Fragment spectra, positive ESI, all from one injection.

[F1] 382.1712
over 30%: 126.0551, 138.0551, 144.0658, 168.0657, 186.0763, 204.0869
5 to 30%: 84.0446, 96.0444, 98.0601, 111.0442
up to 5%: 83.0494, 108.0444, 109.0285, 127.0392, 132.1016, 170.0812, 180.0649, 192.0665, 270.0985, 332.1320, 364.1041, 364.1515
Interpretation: Low-mass fragments fit 168.0657 C8H10NO3+, 144.0658 C6H10NO3+, 138.0551 C7H8NO2+, 126.0551 C6H8NO2+, 111.0442 C6H7O2+, 98.0601 C5H8NO+, 96.0444 C5H6NO+, 84.0446 C4H6NO+. Observed at 1.0 min.

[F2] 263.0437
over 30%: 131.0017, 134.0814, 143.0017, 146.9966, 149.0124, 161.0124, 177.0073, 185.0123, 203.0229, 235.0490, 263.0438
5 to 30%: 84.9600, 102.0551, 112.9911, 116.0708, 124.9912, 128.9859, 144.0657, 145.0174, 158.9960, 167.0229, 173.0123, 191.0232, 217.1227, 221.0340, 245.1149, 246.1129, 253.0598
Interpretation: Reads as metal adduct ion. Observed at 0.9 min.

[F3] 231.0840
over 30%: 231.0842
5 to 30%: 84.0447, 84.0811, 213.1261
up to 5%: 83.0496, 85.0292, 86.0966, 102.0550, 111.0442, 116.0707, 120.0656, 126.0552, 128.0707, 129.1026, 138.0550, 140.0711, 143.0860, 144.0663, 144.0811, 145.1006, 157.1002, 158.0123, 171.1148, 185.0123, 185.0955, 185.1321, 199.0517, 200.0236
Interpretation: Low-mass fragments fit 143.0860 C11H11+, 140.0711 C7H10NO2+, 138.0550 C7H8NO2+, 128.0707 C6H10NO2+, 126.0552 C6H8NO2+, 120.0656 C4H10NO3+, 102.0550 C4H8NO2+, 84.0811 C5H10N+, 84.0447 C4H6NO+. Commonly read as 84.0811 (lysine or pipecolate immonium), 84.0447 (glutamate or glutamine fragment), though other structures fit. Observed at 1.1 min.

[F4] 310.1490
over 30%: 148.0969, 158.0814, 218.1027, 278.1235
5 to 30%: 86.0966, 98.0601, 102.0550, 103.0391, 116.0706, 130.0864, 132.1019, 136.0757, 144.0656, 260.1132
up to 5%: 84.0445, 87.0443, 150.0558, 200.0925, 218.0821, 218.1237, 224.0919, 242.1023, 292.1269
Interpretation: Low-mass fragments fit 158.0814 C7H12NO3+, 148.0969 C6H14NO3+, 144.0656 C6H10NO3+, 136.0757 C8H10NO+, 132.1019 C6H14NO2+, 130.0864 C6H12NO2+, 116.0706 C5H10NO2+, 103.0391 C4H7O3+, 102.0550 C4H8NO2+, 98.0601 C5H8NO+, 86.0966 C5H12N+. Observed at 1.0 min.

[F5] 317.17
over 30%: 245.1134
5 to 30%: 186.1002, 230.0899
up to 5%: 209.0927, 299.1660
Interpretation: Unassigned. Observed at 1.3 min.

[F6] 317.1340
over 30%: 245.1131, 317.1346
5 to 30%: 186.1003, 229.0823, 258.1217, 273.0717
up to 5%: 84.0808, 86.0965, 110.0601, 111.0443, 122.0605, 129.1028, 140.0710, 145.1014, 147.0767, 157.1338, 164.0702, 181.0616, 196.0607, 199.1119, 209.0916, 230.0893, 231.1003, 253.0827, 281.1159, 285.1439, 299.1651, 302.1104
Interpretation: Low-mass fragments fit 147.0767 C5H11N2O3+, 86.0965 C5H12N+. Observed at 1.1 min.

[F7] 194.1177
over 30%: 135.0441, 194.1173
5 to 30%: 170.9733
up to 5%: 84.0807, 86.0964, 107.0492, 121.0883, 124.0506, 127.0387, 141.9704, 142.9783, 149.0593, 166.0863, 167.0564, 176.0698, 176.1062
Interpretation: Low-mass fragments fit 107.0492 C7H7O+. Observed at 1.0 min.

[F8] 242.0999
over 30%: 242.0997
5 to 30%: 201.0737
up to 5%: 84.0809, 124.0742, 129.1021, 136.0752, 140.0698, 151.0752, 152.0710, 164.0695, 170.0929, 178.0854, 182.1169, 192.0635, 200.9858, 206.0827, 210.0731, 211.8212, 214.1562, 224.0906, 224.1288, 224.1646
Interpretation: Low-mass fragments fit 170.0929 C7H12N3O2+, 84.0809 C5H10N+. Commonly read as 84.0809 (lysine or pipecolate immonium), though other structures fit. Observed at 1.0 min.

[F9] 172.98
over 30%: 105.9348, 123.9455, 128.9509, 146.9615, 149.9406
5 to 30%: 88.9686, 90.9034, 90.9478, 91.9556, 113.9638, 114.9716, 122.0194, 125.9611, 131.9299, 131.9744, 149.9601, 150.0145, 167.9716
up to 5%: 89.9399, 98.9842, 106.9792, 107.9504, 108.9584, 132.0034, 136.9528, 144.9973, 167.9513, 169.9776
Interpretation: Reads as inorganic or metal-containing ion. Observed at 0.8 min.

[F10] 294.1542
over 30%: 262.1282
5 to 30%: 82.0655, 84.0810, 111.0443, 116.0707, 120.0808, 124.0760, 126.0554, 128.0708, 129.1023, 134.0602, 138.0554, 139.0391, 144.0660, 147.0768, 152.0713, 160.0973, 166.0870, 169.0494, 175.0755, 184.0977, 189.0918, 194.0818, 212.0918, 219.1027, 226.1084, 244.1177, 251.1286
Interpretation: Low-mass fragments fit 166.0870 C9H12NO2+, 160.0973 C7H14NO3+, 152.0713 C8H10NO2+, 147.0768 C5H11N2O3+, 144.0660 C6H10NO3+, 138.0554 C7H8NO2+, 129.1023 C6H13N2O+, 128.0708 C6H10NO2+, 126.0554 C6H8NO2+, 124.0760 C7H10NO+, 116.0707 C5H10NO2+, 111.0443 C6H7O2+, 84.0810 C5H10N+, 82.0655 C5H8N+. Commonly read as 84.0810 (lysine or pipecolate immonium), though other structures fit. Observed at 1.1 min.

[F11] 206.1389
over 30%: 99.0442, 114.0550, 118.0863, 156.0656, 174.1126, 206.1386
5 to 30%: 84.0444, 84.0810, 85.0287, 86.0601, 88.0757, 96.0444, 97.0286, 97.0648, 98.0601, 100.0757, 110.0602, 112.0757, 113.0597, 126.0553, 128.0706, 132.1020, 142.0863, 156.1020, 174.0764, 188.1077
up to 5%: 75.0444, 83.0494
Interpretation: Low-mass fragments fit 174.1126 C8H16NO3+, 132.1020 C6H14NO2+, 118.0863 C5H12NO2+, 100.0757 C5H10NO+, 88.0757 C4H10NO+, 86.0601 C4H8NO+, 84.0810 C5H10N+. Commonly read as 84.0810 (lysine or pipecolate immonium), though other structures fit. Observed at 1.1 min.

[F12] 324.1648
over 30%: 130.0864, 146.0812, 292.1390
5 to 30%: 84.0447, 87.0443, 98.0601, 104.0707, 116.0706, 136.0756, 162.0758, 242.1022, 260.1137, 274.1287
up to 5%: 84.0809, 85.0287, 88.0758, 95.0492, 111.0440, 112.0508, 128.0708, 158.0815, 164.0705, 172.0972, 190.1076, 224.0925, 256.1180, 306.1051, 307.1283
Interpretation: Low-mass fragments fit 146.0812 C6H12NO3+, 130.0864 C6H12NO2+, 116.0706 C5H10NO2+, 104.0707 C4H10NO2+, 98.0601 C5H8NO+, 87.0443 C4H7O2+, 84.0447 C4H6NO+. Commonly read as 84.0447 (glutamate or glutamine fragment), though other structures fit. Observed at 1.1 min.

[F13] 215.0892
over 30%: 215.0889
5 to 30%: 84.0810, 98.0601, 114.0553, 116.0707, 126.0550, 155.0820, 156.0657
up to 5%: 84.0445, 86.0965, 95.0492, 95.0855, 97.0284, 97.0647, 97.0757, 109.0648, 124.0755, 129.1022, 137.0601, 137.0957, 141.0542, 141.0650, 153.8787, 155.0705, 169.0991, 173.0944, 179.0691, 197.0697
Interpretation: Low-mass fragments fit 156.0657 C7H10NO3+, 155.0820 C7H11N2O2+, 124.0755 C7H10NO+, 98.0601 C5H8NO+, 97.0757 C5H9N2+, 84.0810 C5H10N+, 84.0445 C4H6NO+. Commonly read as 84.0810 (lysine or pipecolate immonium), 84.0445 (glutamate or glutamine fragment), though other structures fit. Observed at 1.0 min.

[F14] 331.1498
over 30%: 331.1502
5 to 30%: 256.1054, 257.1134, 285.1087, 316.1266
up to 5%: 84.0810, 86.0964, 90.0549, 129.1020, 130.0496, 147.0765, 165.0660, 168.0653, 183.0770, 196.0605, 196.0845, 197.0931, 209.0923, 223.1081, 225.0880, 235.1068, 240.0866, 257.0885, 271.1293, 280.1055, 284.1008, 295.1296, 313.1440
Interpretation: Low-mass fragments fit 147.0765 C5H11N2O3+, 129.1020 C6H13N2O+. Observed at 1.1 min.

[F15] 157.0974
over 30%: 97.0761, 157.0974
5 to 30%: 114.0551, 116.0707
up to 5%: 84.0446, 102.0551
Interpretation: Low-mass fragments fit 116.0707 C5H10NO2+, 114.0551 C5H8NO2+, 97.0761 C5H9N2+. Observed at 0.9 min.

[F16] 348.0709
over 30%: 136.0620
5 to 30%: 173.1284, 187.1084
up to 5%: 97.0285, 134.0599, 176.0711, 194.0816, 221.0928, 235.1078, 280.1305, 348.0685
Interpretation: Low-mass fragments fit 136.0620 C5H6N5+. Commonly read as 136.0620 (protonated adenine), though other structures fit. Observed at 0.9 min.

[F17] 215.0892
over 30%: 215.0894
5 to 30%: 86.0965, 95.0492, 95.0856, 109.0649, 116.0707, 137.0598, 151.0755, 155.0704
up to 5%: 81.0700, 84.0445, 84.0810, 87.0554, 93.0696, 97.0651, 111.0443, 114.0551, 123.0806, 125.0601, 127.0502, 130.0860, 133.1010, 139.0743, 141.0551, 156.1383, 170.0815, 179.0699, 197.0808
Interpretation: Low-mass fragments fit 170.0815 C8H12NO3+, 141.0551 C7H9O3+, 93.0696 C7H9+, 87.0554 C3H7N2O+, 84.0810 C5H10N+, 84.0445 C4H6NO+. Commonly read as 84.0810 (lysine or pipecolate immonium), though other structures fit. Observed at 1.5 min.

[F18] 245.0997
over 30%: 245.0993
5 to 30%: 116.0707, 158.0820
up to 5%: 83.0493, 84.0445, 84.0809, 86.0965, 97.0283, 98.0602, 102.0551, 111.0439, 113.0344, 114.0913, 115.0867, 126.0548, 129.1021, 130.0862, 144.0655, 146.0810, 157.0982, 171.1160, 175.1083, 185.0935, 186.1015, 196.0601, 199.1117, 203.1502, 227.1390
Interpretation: Low-mass fragments fit 129.1021 C6H13N2O+, 126.0548 C6H8NO2+, 116.0707 C5H10NO2+, 115.0867 C5H11N2O+, 114.0913 C6H12NO+, 113.0344 C4H5N2O2+, 102.0551 C4H8NO2+, 98.0602 C5H8NO+, 86.0965 C5H12N+, 84.0809 C5H10N+, 84.0445 C4H6NO+, 83.0493 C5H7O+. Commonly read as 86.0965 (leucine or isoleucine immonium), 84.0809 (lysine or pipecolate immonium), 84.0445 (glutamate or glutamine fragment), though other structures fit. Observed at 0.9 min.

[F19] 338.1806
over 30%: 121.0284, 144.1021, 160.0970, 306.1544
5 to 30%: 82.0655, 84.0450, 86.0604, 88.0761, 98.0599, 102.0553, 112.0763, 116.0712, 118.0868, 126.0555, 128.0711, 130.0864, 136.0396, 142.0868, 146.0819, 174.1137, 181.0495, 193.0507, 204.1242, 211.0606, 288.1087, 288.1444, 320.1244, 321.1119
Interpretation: Low-mass fragments fit 160.0970 C7H14NO3+, 146.0819 C6H12NO3+, 144.1021 C7H14NO2+, 142.0868 C7H12NO2+, 130.0864 C6H12NO2+, 128.0711 C6H10NO2+, 126.0555 C6H8NO2+, 118.0868 C5H12NO2+, 116.0712 C5H10NO2+, 112.0763 C6H10NO+, 102.0553 C4H8NO2+, 98.0599 C5H8NO+, 88.0761 C4H10NO+, 86.0604 C4H8NO+, 84.0450 C4H6NO+, 82.0655 C5H8N+. Commonly read as 84.0450 (glutamate or glutamine fragment), though other structures fit. Observed at 1.0 min.

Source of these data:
Source given for the study: environmental samples
Instrument: Q Exactive
Preparation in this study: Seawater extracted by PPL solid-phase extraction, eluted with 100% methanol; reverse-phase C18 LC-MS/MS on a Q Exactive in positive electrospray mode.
Material: seawater dissolved organic matter
Method: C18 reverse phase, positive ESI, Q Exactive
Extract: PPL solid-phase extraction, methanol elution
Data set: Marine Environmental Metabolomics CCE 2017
